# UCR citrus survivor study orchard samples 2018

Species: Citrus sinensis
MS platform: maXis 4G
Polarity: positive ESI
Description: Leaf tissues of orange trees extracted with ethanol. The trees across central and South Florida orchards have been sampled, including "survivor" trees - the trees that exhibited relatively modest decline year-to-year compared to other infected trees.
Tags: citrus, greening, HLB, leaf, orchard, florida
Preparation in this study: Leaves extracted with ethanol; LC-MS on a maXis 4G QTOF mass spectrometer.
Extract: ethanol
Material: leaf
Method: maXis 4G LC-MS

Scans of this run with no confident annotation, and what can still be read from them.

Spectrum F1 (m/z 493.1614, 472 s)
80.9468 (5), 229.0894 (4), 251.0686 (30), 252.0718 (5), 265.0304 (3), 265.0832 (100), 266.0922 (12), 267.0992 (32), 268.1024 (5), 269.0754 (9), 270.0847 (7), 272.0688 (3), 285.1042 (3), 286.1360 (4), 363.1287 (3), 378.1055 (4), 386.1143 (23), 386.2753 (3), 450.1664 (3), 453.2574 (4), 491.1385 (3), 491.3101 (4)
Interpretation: C29H26NaO6+; most likely C29H26O6 as [M+Na]+. No structure assigned. A better scan would help confirm this. (p = 0.77)

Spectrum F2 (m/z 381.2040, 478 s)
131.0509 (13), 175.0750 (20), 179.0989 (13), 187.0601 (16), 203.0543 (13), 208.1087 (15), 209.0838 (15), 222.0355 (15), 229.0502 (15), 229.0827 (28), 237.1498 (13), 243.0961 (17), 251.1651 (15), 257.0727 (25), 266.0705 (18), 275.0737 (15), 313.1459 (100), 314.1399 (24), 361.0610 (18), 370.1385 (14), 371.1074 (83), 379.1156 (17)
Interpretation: Ion formula probably C22H30NaO4+. Some main peaks are unassigned, so the spectrum may be mixed.

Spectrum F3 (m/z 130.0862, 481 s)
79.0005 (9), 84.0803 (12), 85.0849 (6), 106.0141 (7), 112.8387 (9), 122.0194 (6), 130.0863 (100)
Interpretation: C6H12NO2+; most likely C6H11NO2 as [M+H]+. No structure assigned.

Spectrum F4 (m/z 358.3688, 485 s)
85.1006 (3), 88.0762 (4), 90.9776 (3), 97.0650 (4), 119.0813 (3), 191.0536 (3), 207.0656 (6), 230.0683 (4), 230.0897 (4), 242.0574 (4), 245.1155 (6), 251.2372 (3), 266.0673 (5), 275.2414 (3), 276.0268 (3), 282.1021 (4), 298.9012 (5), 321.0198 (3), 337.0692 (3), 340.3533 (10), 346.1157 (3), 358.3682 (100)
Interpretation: Ion formula probably C22H48NO2+.

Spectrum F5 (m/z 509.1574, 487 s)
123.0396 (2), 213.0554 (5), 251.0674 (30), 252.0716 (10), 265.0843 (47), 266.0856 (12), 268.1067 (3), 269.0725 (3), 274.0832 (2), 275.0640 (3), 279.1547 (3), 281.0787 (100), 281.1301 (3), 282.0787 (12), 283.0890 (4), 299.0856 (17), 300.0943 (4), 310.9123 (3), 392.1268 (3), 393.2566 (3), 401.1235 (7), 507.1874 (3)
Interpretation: C29H26NaO7+; most likely C29H26O7 as [M+Na]+. No structure assigned. A better scan would help confirm this. (p = 0.86)

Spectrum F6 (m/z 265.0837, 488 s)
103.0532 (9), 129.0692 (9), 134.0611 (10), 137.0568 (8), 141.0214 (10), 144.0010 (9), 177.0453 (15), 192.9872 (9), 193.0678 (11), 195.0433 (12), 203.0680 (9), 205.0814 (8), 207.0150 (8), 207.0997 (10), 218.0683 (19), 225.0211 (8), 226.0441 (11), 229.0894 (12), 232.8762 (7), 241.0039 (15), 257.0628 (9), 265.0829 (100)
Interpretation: Ion formula probably C15H14NaO3+. Another ion of the same compound would help confirm this.

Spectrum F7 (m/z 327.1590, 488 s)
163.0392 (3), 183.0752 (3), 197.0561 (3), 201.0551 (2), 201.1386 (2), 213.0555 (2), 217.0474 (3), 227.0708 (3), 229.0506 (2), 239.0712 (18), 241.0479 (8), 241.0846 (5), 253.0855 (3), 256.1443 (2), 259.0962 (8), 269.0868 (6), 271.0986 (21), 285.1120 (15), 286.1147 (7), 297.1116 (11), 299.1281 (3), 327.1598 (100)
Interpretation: C20H23O4+; most likely C20H22O4 as [M+H]+. No structure assigned. (p = 0.90).
Candidates for C20H22O4 [M+H]+, with the chance of each: Dentatin, C=CC(C)(C)c1c2c(c(OC)c3ccc(=O)oc13)C=CC(C)(C)O2 (31%); Dehydrodieugenol, C=CCc1cc(OC)c(O)c(-c2cc(CC=C)cc(OC)c2O)c1 (9%); C=CC(C)(C)c1c(OC)c2c(c3ccc(=O)oc13)OC(C)(C)C=C2 (9%); C=CCc1cc(O)c(O)c(-c2cc(CC=C)cc(OC)c2OC)c1 (5%); C=CCc1cc(O)c(-c2c(O)cc(CC=C)cc2OC)c(OC)c1 (4%); other (42%)

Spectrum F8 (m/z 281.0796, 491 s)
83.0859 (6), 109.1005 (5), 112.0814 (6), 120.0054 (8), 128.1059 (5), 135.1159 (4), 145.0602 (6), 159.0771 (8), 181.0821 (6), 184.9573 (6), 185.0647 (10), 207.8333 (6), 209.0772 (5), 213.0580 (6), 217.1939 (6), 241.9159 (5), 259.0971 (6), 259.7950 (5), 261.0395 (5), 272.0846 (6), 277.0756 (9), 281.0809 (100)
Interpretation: Fragments with one fitting formula: 145.0602 C5H9N2O3+, 109.1005 C8H13+, 83.0859 C6H11+.
